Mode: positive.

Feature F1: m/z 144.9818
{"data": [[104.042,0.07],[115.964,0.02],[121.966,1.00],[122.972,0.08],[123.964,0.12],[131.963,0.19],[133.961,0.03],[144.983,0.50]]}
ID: Reads as inorganic or metal-containing ion. Confidence 0.80. Retention time: 807 s.

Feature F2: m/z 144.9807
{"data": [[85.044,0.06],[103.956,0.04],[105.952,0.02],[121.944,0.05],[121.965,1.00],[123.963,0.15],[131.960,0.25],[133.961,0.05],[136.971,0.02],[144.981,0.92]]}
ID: Reads as inorganic or metal-containing ion. Confidence 0.80. Retention time: 796 s.

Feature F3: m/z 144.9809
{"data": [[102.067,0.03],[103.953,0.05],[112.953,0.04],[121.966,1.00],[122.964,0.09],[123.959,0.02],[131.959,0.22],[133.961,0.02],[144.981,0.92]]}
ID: Reads as inorganic or metal-containing ion. Confidence 0.80. Retention time: 801 s.

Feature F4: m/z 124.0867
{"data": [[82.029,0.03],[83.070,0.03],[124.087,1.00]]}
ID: Likely formula C6H9N3 ([M+H]+, ion C6H10N3+). Retention time: 806 s.

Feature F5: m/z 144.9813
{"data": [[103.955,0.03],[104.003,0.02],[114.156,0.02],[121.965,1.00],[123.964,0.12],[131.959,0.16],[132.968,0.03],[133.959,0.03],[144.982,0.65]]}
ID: Reads as inorganic or metal-containing ion. Confidence 0.80. Retention time: 794 s.

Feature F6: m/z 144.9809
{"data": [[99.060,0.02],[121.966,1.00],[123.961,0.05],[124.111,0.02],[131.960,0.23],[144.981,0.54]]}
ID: Reads as inorganic or metal-containing ion. Confidence 0.80. Retention time: 798 s.

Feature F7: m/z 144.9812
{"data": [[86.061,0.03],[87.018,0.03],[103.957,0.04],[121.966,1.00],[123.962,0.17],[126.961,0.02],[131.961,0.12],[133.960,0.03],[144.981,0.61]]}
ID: Reads as inorganic or metal-containing ion. Confidence 0.80. Retention time: 804 s.

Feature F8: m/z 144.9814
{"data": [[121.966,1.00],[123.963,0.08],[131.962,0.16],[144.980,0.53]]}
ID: Reads as inorganic or metal-containing ion. Confidence 0.80. Retention time: 806 s.

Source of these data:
Organism: Citrus sinensis
Instrument: maXis 4G
Extract: ethanol (100%)
Material: leaf
Project: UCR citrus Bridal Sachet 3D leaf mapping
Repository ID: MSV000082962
